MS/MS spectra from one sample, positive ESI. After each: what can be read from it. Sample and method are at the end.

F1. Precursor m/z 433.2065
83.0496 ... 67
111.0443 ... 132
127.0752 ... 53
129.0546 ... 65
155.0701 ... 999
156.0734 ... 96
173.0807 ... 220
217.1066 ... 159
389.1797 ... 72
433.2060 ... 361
[M+H]+ of C20H32O10; best candidate, uncertain: 1,4,7,14,17,20-hexaoxacyclohexacosane-8,13,21,26-tetrone, O=C1CCCCC(=O)OCCOCCOC(=O)CCCCC(=O)OCCOCCO1. Likely class: Carboxylic acids and derivatives. RT = 0.3 min.
Peak formulas, by exact mass: 433.2060 C20H33O10+ precursor; 389.1797 C18H29O9+ loss of C2H4O; 217.1066 C10H17O5+; 173.0807 C8H13O4+; 129.0546 C6H9O3+; 127.0752 C7H11O2+; 111.0443 C6H7O2+; 83.0496 C5H7O+
Ranked candidates for C20H32O10 [M+H]+: 1,4,7,14,17,20-hexaoxacyclohexacosane-8,13,21,26-tetrone, O=C1CCCCC(=O)OCCOCCOC(=O)CCCCC(=O)OCCOCCO1, p=67%; something else, p=33%

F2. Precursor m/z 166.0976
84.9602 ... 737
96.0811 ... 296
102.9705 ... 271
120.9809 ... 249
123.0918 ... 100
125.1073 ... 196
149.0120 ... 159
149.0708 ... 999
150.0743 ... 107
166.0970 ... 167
C8H12N3O+; most likely C8H11N3O as [M+H]+. No structure assigned. RT = 0.3 min

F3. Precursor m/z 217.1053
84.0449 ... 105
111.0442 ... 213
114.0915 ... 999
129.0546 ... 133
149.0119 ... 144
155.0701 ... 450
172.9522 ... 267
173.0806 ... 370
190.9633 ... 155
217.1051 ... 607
Best ion formula, uncertain: C10H17O5+. RT = 0.3 min

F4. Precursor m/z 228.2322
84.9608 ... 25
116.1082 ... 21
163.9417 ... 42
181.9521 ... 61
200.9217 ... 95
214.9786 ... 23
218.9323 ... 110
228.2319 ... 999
Reads as inorganic or metal-containing ion. A better scan would help confirm this. RT = 0.3 min

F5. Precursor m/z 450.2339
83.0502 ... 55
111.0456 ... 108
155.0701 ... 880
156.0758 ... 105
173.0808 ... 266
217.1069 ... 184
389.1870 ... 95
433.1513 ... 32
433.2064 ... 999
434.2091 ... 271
Likely 1,4,7,14,17,20-hexaoxacyclohexacosane-8,13,21,26-tetrone, O=C1CCCCC(=O)OCCOCCOC(=O)CCCCC(=O)OCCOCCO1 (C20H32O10, [M+NH4]+). Likely class: Carboxylic acids and derivatives. RT = 0.4 min.
Peak formulas, by exact mass: 433.2064 C20H33O10+ loss of NH3; 217.1069 C10H17O5+; 173.0808 C8H13O4+; 111.0456 C6H7O2+; 83.0502 C5H7O+
Ranked candidates for C20H32O10 [M+NH4]+: 1,4,7,14,17,20-hexaoxacyclohexacosane-8,13,21,26-tetrone, O=C1CCCCC(=O)OCCOCCOC(=O)CCCCC(=O)OCCOCCO1, p=73%; something else, p=27%

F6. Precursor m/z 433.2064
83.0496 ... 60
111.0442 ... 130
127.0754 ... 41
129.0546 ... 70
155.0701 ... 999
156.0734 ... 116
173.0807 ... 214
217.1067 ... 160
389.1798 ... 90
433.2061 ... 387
[M+H]+ of C20H32O10; best candidate, uncertain: 1,4,7,14,17,20-hexaoxacyclohexacosane-8,13,21,26-tetrone, O=C1CCCCC(=O)OCCOCCOC(=O)CCCCC(=O)OCCOCCO1. Likely class: Carboxylic acids and derivatives. RT = 0.4 min.
Peak formulas, by exact mass: 433.2061 C20H33O10+ precursor; 389.1798 C18H29O9+ loss of C2H4O; 217.1067 C10H17O5+; 173.0807 C8H13O4+; 129.0546 C6H9O3+; 127.0754 C7H11O2+; 111.0442 C6H7O2+; 83.0496 C5H7O+
Ranked candidates for C20H32O10 [M+H]+: 1,4,7,14,17,20-hexaoxacyclohexacosane-8,13,21,26-tetrone, O=C1CCCCC(=O)OCCOCCOC(=O)CCCCC(=O)OCCOCCO1, p=67%; something else, p=33%

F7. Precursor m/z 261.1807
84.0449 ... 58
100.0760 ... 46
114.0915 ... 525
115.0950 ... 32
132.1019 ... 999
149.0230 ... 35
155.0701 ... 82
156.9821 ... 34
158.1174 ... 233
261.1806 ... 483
Best ion formula, uncertain: C12H25N2O4+. RT = 0.4 min.
Peak formulas, by exact mass: 261.1806 C12H25N2O4+ precursor; 158.1174 C8H16NO2+; 132.1019 C6H14NO2+; 114.0915 C6H12NO+; 100.0760 C5H10NO+; 84.0449 C4H6NO+

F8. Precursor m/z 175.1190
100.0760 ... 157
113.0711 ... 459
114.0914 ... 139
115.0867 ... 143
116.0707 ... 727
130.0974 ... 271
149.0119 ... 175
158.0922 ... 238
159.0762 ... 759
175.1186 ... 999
Composition C6H15N4O2+; not identified further. RT = 0.3 min.
Peak formulas, by exact mass: 175.1186 C6H15N4O2+ precursor; 158.0922 C6H12N3O2+ loss of NH3; 130.0974 C5H12N3O+ loss of CH3NO; 116.0707 C5H10NO2+ loss of CH5N3; 115.0867 C5H11N2O+ loss of CH4N2O; 113.0711 C5H9N2O+ loss of CH6N2O; 100.0760 C5H10NO+ loss of CH5N3O

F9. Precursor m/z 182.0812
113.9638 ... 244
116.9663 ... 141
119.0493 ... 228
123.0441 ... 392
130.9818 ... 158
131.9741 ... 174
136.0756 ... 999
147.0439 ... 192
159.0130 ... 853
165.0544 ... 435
Likely Tyrosine, NC(Cc1ccc(O)cc1)C(=O)O (C9H11NO3, [M+H]+). Likely class: Carboxylic acids and derivatives. RT = 0.4 min.
Peak formulas, by exact mass: 165.0544 C9H9O3+ loss of NH3; 147.0439 C9H7O2+ loss of H2O + NH3; 136.0756 C8H10NO+ tyrosine immonium; 123.0441 C7H7O2+ loss of C2H5NO; 119.0493 C8H7O+ loss of CH5NO2
Ranked candidates for C9H11NO3 [M+H]+: Tyrosine, NC(Cc1ccc(O)cc1)C(=O)O, p=85%; something else, p=15%

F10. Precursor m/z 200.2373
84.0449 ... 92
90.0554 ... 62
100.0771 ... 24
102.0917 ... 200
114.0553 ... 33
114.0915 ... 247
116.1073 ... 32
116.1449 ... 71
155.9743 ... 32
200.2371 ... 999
Best ion formula, uncertain: C13H30N+. RT = 0.4 min

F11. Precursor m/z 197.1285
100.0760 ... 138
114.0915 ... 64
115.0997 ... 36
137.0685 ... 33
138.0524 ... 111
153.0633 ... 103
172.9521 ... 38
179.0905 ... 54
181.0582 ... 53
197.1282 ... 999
Best ion formula, uncertain: C10H17N2O2+. A better scan would help confirm this. RT = 0.3 min

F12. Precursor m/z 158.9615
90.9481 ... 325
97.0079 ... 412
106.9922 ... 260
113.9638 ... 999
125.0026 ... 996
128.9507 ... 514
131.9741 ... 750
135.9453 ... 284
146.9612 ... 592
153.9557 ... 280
Reads as inorganic or metal-containing ion. RT = 0.5 min

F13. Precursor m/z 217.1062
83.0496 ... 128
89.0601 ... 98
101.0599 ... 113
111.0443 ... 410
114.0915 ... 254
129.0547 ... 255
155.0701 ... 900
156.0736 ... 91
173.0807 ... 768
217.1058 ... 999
[M+H]+ of C10H16O5; best candidate, uncertain: Lactone G (AA-DEG), O=C1CCCCC(=O)OCCOCCO1. RT = 0.4 min.
Peak formulas, by exact mass: 217.1058 C10H17O5+ precursor; 173.0807 C8H13O4+ loss of C2H4O; 129.0547 C6H9O3+ loss of C4H8O2; 111.0443 C6H7O2+; 101.0599 C5H9O2+; 89.0601 C4H9O2+; 83.0496 C5H7O+
Ranked candidates for C10H16O5 [M+H]+: Lactone G (AA-DEG), O=C1CCCCC(=O)OCCOCCO1, p=61%; something else, p=39%

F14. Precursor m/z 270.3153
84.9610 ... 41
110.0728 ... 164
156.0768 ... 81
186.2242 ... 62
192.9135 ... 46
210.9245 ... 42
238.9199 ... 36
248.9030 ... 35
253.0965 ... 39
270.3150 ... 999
Best ion formula, uncertain: C18H40N+. A better scan would help confirm this. RT = 0.3 min

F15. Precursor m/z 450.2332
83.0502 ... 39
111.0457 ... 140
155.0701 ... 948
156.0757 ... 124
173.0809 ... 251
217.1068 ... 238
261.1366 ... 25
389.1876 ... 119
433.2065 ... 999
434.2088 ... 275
Likely 1,4,7,14,17,20-hexaoxacyclohexacosane-8,13,21,26-tetrone, O=C1CCCCC(=O)OCCOCCOC(=O)CCCCC(=O)OCCOCCO1 (C20H32O10, [M+NH4]+). Likely class: Carboxylic acids and derivatives. RT = 0.3 min.
Peak formulas, by exact mass: 433.2065 C20H33O10+ loss of NH3; 217.1068 C10H17O5+; 173.0809 C8H13O4+; 111.0457 C6H7O2+
Ranked candidates for C20H32O10 [M+NH4]+: 1,4,7,14,17,20-hexaoxacyclohexacosane-8,13,21,26-tetrone, O=C1CCCCC(=O)OCCOCCOC(=O)CCCCC(=O)OCCOCCO1, p=72%; something else, p=28%

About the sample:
Sample origin: Homo sapiens
Mass spectrometer: Q Exactive
Preparation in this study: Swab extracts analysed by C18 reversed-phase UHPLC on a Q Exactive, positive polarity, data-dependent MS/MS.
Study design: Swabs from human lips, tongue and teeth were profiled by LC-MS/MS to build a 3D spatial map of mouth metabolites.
Material: mouth swab
Method: C18 RP-UHPLC, Q Exactive, positive mode
Title: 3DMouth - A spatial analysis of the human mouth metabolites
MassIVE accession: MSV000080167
